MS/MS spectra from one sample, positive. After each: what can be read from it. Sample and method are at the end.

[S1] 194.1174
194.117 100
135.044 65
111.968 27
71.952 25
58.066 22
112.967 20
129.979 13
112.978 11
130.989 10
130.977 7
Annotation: Likely formula C11H16NO2 ([M]+, ion C11H16NO2+). Observed at 5.2 min.

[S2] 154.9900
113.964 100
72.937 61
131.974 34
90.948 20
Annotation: Reads as inorganic or metal-containing ion. Observed at 5.4 min.

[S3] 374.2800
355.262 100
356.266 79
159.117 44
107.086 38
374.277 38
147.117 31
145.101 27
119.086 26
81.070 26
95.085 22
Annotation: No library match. No confident formula. By mass alone: 159.117 C12H15+, 147.117 C11H15+, 145.101 C11H13+, 119.086 C9H11+, 107.086 C8H11+, 95.085 C7H11+, 81.070 C6H9+. Observed at 4.9 min.

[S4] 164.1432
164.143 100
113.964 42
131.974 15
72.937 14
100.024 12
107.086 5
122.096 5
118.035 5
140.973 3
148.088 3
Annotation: Composition C11H18N+; not identified further. This scan alone may not settle the call. Observed at 4.9 min.

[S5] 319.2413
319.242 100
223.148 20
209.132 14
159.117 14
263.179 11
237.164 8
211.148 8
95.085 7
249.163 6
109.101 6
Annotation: Best ion formula, uncertain: C24H31+. Observed at 4.7 min.
Annotated peaks: 95.085 C7H11+ | 109.101 C8H13+ | 159.117 C12H15+ | 209.132 C16H17+ | 211.148 C16H19+ | 223.148 C17H19+ (C7H12 lost) | 237.164 C18H21+ (C6H10 lost) | 249.163 C19H21+ (C5H10 lost) | 263.179 C20H23+ (C4H8 lost) | 319.242 C24H31+ (precursor)

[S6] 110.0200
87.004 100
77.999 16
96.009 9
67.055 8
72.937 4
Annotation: Probably not a sample metabolite as such: magnesium adduct ion, MgC2H4N3O+. This scan alone may not settle the call. Observed at 5.3 min.

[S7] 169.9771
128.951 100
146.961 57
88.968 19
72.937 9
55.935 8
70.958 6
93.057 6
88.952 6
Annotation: Reads as inorganic or metal-containing ion. Observed at 4.8 min.

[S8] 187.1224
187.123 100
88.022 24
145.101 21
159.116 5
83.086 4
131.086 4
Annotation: Best ion formula, uncertain: C12H15N2+. This scan alone may not settle the call. Observed at 4.9 min.

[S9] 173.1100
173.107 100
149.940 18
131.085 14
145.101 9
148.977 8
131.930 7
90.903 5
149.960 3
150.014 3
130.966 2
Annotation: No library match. No confident formula. Observed at 4.9 min.

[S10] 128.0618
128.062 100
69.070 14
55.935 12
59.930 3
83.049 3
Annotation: Reads as inorganic or metal-containing ion. This scan alone may not settle the call. Observed at 4.6 min.

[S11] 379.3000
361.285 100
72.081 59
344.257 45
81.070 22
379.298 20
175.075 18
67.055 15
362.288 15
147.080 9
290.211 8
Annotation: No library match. No confident formula. By mass alone: 81.070 C6H9+, 72.081 C4H10N+, 67.055 C5H7+. Observed at 4.6 min.

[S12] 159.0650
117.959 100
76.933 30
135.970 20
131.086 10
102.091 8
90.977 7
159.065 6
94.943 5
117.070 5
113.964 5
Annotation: Reads as inorganic or metal-containing ion. This scan alone may not settle the call. Observed at 5.0 min.

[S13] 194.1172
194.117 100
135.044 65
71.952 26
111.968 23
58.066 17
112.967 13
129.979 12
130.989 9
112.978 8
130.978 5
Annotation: Likely formula C11H16NO2 ([M]+, ion C11H16NO2+). Observed at 4.8 min.

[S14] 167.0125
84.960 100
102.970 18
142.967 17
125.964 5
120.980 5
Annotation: Reads as inorganic or metal-containing ion. Observed at 5.0 min.

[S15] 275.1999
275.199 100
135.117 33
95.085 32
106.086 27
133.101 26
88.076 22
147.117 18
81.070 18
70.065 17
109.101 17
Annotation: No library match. No confident formula. By mass alone: 147.117 C11H15+, 135.117 C10H15+, 133.101 C10H13+, 109.101 C8H13+, 95.085 C7H11+, 81.070 C6H9+, 70.065 C4H8N+. Possible markers: 70.065 (proline immonium). Observed at 5.1 min.

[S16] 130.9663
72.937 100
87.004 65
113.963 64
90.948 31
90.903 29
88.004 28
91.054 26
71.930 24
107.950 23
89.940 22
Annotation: Reads as inorganic or metal-containing ion. Observed at 5.2 min.

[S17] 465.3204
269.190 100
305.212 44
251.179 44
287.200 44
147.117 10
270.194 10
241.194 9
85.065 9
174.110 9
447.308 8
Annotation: Likely formula C27H44O6 ([M+H]+, ion C27H45O6+). Class: Steroids and steroid derivatives. Observed at 4.8 min.
Chance of each structure for C27H44O6 [M+H]+: atroviolacegenin, CC1C2C(CC3C4CC(O)C5CC(O)C(O)CC5(C)C4CCC32C)OC12CCC(CO)CO2, p=0.30 | none of these, p=0.70
Annotated peaks: 85.065 C5H9O+ | 147.117 C11H15+ | 251.179 C19H23+ | 287.200 C19H27O2+ | 305.212 C19H29O3+

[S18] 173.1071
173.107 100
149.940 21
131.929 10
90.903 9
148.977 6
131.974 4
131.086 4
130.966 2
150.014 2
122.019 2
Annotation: Reads as inorganic or metal-containing ion. Observed at 5.3 min.

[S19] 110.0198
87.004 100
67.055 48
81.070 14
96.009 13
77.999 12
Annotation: Probably not a sample metabolite as such: magnesium adduct ion, MgC2H4N3O+. This scan alone may not settle the call. Observed at 4.6 min.

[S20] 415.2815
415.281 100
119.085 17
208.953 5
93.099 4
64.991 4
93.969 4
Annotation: Best ion formula, uncertain: C24H40NaO4+. Observed at 5.3 min.
Annotated peaks: 119.085 C9H11+ | 415.281 C24H40NaO4+ (precursor)

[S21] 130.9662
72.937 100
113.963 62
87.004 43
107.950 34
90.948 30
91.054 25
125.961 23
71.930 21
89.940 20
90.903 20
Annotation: Reads as inorganic or metal-containing ion. Observed at 4.8 min.

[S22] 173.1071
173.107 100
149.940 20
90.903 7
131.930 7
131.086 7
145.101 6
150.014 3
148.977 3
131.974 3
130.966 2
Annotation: Composition C11H13N2+; not identified further. This scan alone may not settle the call. Observed at 4.8 min.

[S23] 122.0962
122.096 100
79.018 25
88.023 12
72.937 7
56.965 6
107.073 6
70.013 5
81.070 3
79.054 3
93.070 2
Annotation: Likely formula C8H11N ([M+H]+, ion C8H12N+). Observed at 5.3 min.

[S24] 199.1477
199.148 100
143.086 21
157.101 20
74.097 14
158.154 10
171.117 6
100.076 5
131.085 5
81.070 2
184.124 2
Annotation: Best ion formula, uncertain: C15H19+. Observed at 4.6 min.
Annotated peaks: 81.070 C6H9+ | 131.085 C10H11+ (C5H8 lost) | 143.086 C11H11+ (C4H8 lost) | 157.101 C12H13+ (C3H6 lost) | 171.117 C13H15+ (C2H4 lost) | 184.124 C14H16+• | 199.148 C15H19+ (precursor)

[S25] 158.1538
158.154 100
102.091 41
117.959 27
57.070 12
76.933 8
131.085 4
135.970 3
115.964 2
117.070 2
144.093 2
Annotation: Likely formula C9H19NO ([M+H]+, ion C9H20NO+). Observed at 4.6 min.
Annotated peaks: 57.070 C4H9+ | 102.091 C5H12NO+ (C4H8 lost) | 158.154 C9H20NO+ (precursor)

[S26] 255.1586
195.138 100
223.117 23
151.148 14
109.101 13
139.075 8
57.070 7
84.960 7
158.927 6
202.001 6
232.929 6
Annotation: Likely formula C14H22O4 ([M+H]+, ion C14H23O4+). Observed at 4.8 min.
Annotated peaks: 57.070 C4H9+ | 109.101 C8H13+ | 139.075 C8H11O2+ | 151.148 C11H19+ | 195.138 C12H19O2+ (C2H4O2 lost)

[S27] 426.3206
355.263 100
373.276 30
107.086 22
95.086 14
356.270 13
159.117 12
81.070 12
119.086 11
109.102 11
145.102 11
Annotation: [M+NH4]+ of C24H40O5; best candidate, uncertain: Muricholic acid, CC(CCC(=O)O)C1CCC2C3C(O)C(O)C4CC(O)CCC4(C)C3CCC12C. Class: Steroids and steroid derivatives. Observed at 5.0 min.
Chance of each structure for C24H40O5 [M+NH4]+: Muricholic acid, CC(CCC(=O)O)C1CCC2C3C(O)C(O)C4CC(O)CCC4(C)C3CCC12C, p=0.69 | CC(CCC(=O)O)C1CCC2C3C(O)CC4CC(O)CCC4(C)C3C(O)CC12C, p=0.05 | none of these, p=0.26
Annotated peaks: 81.070 C6H9+ | 95.086 C7H11+ | 107.086 C8H11+ | 109.102 C8H13+ | 119.086 C9H11+ | 145.102 C11H13+ | 159.117 C12H15+ | 355.263 C24H35O2+ (H9NO3 lost) | 356.270 C24H36O2+•

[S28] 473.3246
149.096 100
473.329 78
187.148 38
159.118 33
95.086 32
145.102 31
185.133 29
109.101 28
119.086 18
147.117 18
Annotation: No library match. No confident formula. By mass alone: 149.096 C10H13O+, 147.117 C11H15+, 145.102 C11H13+, 119.086 C9H11+, 109.101 C8H13+, 95.086 C7H11+. Observed at 4.9 min.

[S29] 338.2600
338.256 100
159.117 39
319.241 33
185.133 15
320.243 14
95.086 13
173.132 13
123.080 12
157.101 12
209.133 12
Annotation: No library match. No confident formula. By mass alone: 173.132 C13H17+, 159.117 C12H15+, 157.101 C12H13+, 123.080 C8H11O+, 95.086 C7H11+. Observed at 4.8 min.

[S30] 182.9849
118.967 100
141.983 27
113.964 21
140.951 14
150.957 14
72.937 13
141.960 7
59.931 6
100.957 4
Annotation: Reads as inorganic or metal-containing ion. Observed at 5.3 min.

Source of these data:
Sample origin: Rattus
Mass spectrometer: Q Exactive
Preparation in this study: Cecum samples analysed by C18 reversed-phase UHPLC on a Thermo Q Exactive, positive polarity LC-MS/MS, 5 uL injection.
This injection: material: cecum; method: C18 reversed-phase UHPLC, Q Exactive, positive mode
Data set: SEED - Rat Cecum
Repository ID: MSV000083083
